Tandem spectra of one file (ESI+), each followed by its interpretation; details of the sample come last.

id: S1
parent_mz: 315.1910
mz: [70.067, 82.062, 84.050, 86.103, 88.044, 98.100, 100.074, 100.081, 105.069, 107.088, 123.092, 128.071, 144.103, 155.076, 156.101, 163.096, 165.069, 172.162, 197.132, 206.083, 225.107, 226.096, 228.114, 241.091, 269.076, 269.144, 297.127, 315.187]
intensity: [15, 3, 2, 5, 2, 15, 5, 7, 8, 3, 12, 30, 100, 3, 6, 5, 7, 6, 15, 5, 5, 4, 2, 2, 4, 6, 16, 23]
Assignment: Best ion formula, uncertain: C15H27N2O5+. Observed at 722 s.
Peaks:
  m/z 165.069 C13H9+
  m/z 156.101 C8H14NO2+
  m/z 144.103 C7H14NO2+
  m/z 128.071 C6H10NO2+
  m/z 123.092 C7H11N2+

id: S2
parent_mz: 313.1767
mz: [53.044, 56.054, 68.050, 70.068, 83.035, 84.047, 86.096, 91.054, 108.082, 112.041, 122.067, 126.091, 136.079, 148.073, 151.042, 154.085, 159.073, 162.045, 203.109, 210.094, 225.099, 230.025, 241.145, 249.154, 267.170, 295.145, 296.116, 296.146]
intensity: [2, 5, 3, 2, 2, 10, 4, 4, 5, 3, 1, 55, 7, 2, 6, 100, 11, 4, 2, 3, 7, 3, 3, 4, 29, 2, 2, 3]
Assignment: Best ion formula, uncertain: C15H25N2O5+. This ion alone may not settle the call. Observed at 721 s.

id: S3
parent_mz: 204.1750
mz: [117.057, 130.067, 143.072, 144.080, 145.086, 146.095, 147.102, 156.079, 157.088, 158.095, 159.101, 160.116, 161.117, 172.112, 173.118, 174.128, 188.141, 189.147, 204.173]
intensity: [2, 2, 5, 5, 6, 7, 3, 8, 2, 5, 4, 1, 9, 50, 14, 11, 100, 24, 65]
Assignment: Small ions: 174.128 C12H16N+. Observed at 720 s.

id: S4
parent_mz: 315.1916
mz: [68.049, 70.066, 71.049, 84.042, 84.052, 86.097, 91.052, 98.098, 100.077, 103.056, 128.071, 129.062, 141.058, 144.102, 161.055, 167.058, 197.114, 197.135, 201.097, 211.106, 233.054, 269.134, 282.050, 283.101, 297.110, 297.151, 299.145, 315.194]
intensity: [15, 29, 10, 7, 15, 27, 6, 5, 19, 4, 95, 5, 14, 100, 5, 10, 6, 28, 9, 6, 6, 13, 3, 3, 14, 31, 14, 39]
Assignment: Small ions: 128.071 C6H10NO2+, 86.097 C5H12N+, 70.066 C4H8N+, 68.049 C4H6N+. Often a marker: 86.097 (leucine or isoleucine immonium), 70.066 (proline immonium); isomers are possible. Observed at 725 s.

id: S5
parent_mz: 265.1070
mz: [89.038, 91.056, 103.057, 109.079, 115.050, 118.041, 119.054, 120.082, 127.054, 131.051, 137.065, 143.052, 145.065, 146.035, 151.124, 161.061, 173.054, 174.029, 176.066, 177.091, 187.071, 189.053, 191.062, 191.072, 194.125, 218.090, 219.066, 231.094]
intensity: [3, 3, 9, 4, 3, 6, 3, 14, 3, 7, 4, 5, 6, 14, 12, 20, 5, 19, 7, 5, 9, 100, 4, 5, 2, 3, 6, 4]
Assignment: Small ions: 120.082 C8H10N+. Observed at 718 s.

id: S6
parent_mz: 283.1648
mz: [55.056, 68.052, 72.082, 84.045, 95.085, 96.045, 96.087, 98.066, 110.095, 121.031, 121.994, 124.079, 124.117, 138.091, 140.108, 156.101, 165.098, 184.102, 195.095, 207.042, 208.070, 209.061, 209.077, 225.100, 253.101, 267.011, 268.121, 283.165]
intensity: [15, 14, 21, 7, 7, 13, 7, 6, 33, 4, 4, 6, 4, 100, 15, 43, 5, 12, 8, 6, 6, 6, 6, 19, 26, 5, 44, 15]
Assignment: Best ion formula, uncertain: C14H23N2O4+. This ion alone may not settle the call. Observed at 718 s.

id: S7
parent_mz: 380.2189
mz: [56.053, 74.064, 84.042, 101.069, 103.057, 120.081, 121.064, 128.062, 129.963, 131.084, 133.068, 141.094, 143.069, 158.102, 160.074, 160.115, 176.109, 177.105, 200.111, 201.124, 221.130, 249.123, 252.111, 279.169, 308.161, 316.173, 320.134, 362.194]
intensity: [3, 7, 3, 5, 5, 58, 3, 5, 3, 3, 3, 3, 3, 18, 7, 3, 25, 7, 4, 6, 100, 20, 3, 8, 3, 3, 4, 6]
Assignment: [M+H]+ of C19H29N3O5; a weak lead is Thr-Phe-Leu, CC(C)CC(NC(=O)C(Cc1ccccc1)NC(=O)C(N)C(C)O)C(=O)O or something close to it. Likely class: Polypeptides. Observed at 721 s.
Peaks:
  m/z 279.169 C15H23N2O3+
  m/z 249.123 C13H17N2O3+
  m/z 221.130 C12H17N2O2+
  m/z 201.124 C9H17N2O3+
  m/z 120.081 C8H10N+
Structure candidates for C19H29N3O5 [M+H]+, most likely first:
  Thr-Phe-Leu, CC(C)CC(NC(=O)C(Cc1ccccc1)NC(=O)C(N)C(C)O)C(=O)O: 0.22
  Thr-Phe-Ile, CCC(C)C(NC(=O)C(Cc1ccccc1)NC(=O)C(N)C(C)O)C(=O)O: 0.09
  something else: 0.69

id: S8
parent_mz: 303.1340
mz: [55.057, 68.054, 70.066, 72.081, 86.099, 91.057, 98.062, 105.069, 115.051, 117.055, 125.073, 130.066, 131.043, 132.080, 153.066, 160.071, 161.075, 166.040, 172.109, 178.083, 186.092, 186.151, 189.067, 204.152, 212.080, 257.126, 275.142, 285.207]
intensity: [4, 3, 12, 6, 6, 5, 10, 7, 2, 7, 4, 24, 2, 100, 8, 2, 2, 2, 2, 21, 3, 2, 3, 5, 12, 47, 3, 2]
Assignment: Best ion formula, uncertain: C16H19N2O4+. This spectrum alone may not be enough to confirm it. Observed at 722 s.
Peaks:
  m/z 212.080 C9H12N2O4+•
  m/z 153.066 C7H9N2O2+
  m/z 132.080 C9H10N+
  m/z 117.055 C5H9O3+
  m/z 105.069 C8H9+
  m/z 72.081 C4H10N+
  m/z 70.066 C4H8N+

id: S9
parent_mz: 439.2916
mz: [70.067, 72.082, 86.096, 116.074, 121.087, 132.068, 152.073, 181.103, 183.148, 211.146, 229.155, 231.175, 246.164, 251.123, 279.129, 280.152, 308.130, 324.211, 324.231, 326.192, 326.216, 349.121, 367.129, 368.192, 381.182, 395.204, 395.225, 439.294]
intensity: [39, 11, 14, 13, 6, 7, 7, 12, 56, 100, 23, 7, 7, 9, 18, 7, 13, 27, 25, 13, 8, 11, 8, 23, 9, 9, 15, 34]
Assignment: Best ion formula, uncertain: C22H39N4O5+. Observed at 725 s.

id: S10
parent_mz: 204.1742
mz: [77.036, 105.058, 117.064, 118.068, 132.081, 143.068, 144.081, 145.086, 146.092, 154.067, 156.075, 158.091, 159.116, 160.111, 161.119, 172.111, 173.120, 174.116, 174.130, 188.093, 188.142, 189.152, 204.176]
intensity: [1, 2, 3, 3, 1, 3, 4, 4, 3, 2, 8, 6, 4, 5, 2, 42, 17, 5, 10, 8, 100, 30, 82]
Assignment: Best ion formula, uncertain: C14H22N+. This spectrum alone may not be enough to confirm it. Observed at 723 s.

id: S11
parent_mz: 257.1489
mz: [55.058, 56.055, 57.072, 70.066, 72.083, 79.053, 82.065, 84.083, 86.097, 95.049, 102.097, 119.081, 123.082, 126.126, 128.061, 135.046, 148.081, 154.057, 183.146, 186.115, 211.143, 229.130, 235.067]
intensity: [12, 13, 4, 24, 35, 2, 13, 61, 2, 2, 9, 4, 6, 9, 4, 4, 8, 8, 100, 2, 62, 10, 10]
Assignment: Mass differences fit CH2O2 to 211.143. Small ions: 82.065 C5H8N+, 70.066 C4H8N+. Often a marker: 70.066 (proline immonium); isomers are possible. Observed at 726 s.

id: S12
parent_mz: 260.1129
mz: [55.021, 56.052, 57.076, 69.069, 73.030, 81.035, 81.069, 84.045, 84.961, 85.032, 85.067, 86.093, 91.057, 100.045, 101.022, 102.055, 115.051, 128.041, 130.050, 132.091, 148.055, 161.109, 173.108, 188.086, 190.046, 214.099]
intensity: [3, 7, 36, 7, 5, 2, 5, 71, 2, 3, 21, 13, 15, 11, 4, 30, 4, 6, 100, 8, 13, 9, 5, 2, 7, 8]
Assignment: C11H18NO6+; most likely C11H17NO6 as [M+H]+. No structure assigned. Observed at 718 s.
Peaks:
  m/z 130.050 C5H8NO3+
  m/z 102.055 C4H8NO2+
  m/z 84.045 C4H6NO+
  m/z 81.069 C6H9+
  m/z 69.069 C5H9+

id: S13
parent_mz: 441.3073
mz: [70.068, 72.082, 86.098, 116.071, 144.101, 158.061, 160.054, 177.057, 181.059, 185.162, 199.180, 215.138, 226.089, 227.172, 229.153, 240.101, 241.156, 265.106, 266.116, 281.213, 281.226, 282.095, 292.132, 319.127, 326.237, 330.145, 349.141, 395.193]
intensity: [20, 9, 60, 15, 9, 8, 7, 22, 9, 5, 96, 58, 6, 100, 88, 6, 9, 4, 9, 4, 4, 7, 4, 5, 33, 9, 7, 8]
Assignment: Small ions: 116.071 C5H10NO2+, 72.082 C4H10N+. Observed at 724 s.

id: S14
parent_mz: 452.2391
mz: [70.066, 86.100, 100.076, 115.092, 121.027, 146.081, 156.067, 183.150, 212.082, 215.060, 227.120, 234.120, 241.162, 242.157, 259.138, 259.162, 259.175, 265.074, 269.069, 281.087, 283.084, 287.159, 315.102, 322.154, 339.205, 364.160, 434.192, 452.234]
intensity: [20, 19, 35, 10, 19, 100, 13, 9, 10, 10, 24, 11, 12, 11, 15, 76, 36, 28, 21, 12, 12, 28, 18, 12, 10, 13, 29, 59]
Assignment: Small ions: 146.081 C6H12NO3+, 70.066 C4H8N+. Often a marker: 70.066 (proline immonium); isomers are possible. Observed at 726 s.

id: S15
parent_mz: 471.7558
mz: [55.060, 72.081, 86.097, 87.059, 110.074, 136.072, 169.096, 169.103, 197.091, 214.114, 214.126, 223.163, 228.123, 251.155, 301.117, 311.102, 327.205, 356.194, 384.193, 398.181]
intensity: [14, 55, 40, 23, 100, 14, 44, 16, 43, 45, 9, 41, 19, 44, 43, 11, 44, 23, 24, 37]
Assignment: Small ions: 169.103 C13H13+, 86.097 C5H12N+, 72.081 C4H10N+. Often a marker: 86.097 (leucine or isoleucine immonium); isomers are possible. Observed at 724 s.

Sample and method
Source given for the study: vinegar
MS platform: Agilent 5977B,  TripleTOF5600
Sample metadata: material: commercial vinegar
Title: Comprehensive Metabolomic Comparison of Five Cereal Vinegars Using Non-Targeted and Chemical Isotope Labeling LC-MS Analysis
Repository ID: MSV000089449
